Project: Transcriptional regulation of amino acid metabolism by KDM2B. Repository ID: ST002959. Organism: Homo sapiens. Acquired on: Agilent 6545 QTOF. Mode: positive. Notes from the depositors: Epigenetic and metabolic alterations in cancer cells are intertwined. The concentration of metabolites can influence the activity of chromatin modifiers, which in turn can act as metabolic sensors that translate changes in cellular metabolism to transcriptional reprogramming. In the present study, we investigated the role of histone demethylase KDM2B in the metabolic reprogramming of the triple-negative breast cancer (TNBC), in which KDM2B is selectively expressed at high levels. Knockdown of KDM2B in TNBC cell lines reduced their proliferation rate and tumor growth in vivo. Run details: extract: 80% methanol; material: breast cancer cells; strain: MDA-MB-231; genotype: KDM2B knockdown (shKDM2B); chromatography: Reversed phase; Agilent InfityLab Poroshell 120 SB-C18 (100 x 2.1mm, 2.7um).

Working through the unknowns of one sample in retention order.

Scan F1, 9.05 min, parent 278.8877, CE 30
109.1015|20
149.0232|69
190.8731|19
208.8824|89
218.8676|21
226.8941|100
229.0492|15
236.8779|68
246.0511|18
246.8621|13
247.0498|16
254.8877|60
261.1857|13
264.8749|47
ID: Likely inorganic or metal-containing ion. The spectrum may be mixed.

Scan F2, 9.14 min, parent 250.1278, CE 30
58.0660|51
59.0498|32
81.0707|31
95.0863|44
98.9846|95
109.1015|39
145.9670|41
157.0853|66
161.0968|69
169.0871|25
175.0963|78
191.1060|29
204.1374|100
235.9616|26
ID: Tentative composition C10H20NO6+. The call may need more than this one scan.

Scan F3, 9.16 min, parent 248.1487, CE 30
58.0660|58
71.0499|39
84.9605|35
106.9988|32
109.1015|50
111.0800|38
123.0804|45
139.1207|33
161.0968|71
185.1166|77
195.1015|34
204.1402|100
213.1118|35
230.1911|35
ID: Tentative composition C11H22NO5+. The call may need more than this one scan.
